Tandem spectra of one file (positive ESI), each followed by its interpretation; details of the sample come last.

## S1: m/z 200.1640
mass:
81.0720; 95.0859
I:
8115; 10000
The ion is C11H22NO2+. This scan alone may not settle the call. Estimated probability 0.98. Eluted at 27.8 min. CE 20.
Peaks:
95.0859 C7H11+

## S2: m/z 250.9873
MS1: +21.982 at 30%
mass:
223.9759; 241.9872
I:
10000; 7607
Reads as inorganic or metal-containing ion. Estimated probability 0.80. Eluted at 28.5 min. CE 20.

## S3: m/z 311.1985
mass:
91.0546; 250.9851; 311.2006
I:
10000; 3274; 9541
The ion is C21H27O2+. This scan alone may not settle the call. Estimated probability 0.96. Eluted at 28.5 min. CE 20.
Peaks:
91.0546 C7H7+
311.2006 C21H27O2+ (precursor)

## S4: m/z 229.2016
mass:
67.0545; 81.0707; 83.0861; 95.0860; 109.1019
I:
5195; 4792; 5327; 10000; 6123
Tentative composition C13H26NO2+. What was isolated is the M+1 isotope of that ion. Estimated probability 0.56. Eluted at 28.6 min. CE 20.

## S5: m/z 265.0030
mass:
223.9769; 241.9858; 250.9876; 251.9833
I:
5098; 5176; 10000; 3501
Reads as inorganic or metal-containing ion. Estimated probability 0.80. Eluted at 28.9 min. CE 20.

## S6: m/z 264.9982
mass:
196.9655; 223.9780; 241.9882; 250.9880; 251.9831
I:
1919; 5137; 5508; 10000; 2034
Reads as inorganic or metal-containing ion. Estimated probability 0.80. Eluted at 29.5 min. CE 20.

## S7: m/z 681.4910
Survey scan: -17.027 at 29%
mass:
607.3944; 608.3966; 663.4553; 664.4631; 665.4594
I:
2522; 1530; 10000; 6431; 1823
Precursor loses NH3 to 664.4631. Tentative formulas, best first: C34H69N2O11+, score 0.12; C47H61N4+, score 0.10. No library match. Eluted at 30.6 min. CE 20.

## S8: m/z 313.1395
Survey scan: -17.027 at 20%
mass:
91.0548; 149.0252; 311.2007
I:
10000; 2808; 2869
Likely Benzyl butyl phthalate, CCCCOC(=O)c1ccccc1C(=O)OCc1ccccc1 or a close isomer (C19H20O4, [M+H]+). Likely class: Benzene and substituted derivatives. This scan alone may not settle the call. Estimated probability 0.83. Eluted at 31.4 min. CE 20.
Possible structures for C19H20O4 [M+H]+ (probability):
Benzyl butyl phthalate, CCCCOC(=O)c1ccccc1C(=O)OCc1ccccc1 83%
not listed 17%
Peaks:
91.0548 C7H7+
149.0252 C8H5O3+

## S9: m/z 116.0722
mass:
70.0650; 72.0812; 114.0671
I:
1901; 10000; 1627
Ion C5H10NO2+, likely [M+H]+ of C5H9NO2; structure open. Estimated probability 0.83. Eluted at 31.5 min. CE 20.
Possible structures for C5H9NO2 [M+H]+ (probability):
cyclopropyl(methyl)carbamic acid, CN(C(=O)O)C1CC1 5%
4,4-dimethyl-1,3-oxazolidin-2-one, CC1(C)COC(=O)N1 5%
butylidenecarbamic acid, CCCC=NC(=O)O 3%
not listed 87%
Peaks:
70.0650 C4H8N+ (loss of CH2O2)
72.0812 C4H10N+ (loss of CO2)

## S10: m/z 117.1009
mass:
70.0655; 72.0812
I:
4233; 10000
Ion C5H13N2O+, likely [M+H]+ of C5H12N2O; structure open. This scan alone may not settle the call. Estimated probability 0.82. Eluted at 31.6 min. CE 20.
Peaks:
70.0655 C4H8N+ (loss of CH5NO)
72.0812 C4H10N+ (loss of CH3NO)

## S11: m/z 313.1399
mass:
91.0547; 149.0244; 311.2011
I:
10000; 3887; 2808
Likely Benzyl butyl phthalate, CCCCOC(=O)c1ccccc1C(=O)OCc1ccccc1 or a close isomer (C19H20O4, [M+H]+). Likely class: Benzene and substituted derivatives. This scan alone may not settle the call. Estimated probability 0.83. Eluted at 32.1 min. CE 20.
Possible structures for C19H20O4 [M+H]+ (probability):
Benzyl butyl phthalate, CCCCOC(=O)c1ccccc1C(=O)OCc1ccccc1 83%
not listed 17%
Peaks:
91.0547 C7H7+
149.0244 C8H5O3+

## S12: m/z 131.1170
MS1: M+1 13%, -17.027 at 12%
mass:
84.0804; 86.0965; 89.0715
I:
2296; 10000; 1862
Ion C6H15N2O+, likely [M+H]+ of C6H14N2O; structure open. Likely class: Carboxylic acids and derivatives. Estimated probability 0.87. Eluted at 32.1 min. CE 20.
Possible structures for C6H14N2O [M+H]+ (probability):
2-(ethylamino)butanamide, CCNC(CC)C(N)=O 5%
2-[ethyl(methyl)amino]propanamide, CCN(C)C(C)C(N)=O 5%
isoleucinamide, CCC(C)C(N)C(N)=O 5%
CC(C)CC(N)C(N)=O 5%
not listed 80%
Peaks:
84.0804 C5H10N+ (loss of CH5NO)
86.0965 C5H12N+ (loss of CH3NO)
89.0715 C3H9N2O+ (loss of C3H6)

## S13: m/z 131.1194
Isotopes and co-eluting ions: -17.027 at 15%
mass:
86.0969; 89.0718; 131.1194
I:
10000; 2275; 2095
Ion C6H15N2O+, likely [M+H]+ of C6H14N2O; structure open. This scan alone may not settle the call. Estimated probability 0.83. Eluted at 32.7 min. CE 20.
Peaks:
86.0969 C5H12N+ (loss of CH3NO)
89.0718 C3H9N2O+ (loss of C3H6)
131.1194 C6H15N2O+ (precursor)

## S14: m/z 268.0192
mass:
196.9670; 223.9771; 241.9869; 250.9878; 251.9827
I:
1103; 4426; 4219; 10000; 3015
Reads as inorganic or metal-containing ion. Estimated probability 0.80. Eluted at 32.7 min. CE 20.

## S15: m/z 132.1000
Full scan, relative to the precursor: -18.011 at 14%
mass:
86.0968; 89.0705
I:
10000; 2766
Ion C6H14NO2+, likely [M+H]+ of C6H13NO2; structure open. Likely class: Carboxylic acids and derivatives. Estimated probability 0.99. Eluted at 32.8 min. CE 20.
Possible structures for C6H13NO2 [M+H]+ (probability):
Leucine, CC(C)CC(N)C(=O)O 13%
Isoleucine, CCC(C)C(N)C(=O)O 7%
not listed 80%
Peaks:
86.0968 C5H12N+ (loss of CH2O2)

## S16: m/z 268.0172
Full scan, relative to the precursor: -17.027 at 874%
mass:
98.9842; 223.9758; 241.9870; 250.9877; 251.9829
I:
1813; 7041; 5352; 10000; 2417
Reads as inorganic or metal-containing ion. Estimated probability 0.80. Eluted at 33.5 min. CE 20.

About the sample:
Source: Homo sapiens
Acquired on: Bruker Impact II QqTOF
Method: HILIC; SeQuant ZIC-pHILIC Column; Bruker Impact II QqTOF
Material: serum
Clinical group: compensated NAFLD-related cirrhosis
Sample: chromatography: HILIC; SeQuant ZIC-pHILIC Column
Project: Cirrhosis-related metabolomics study
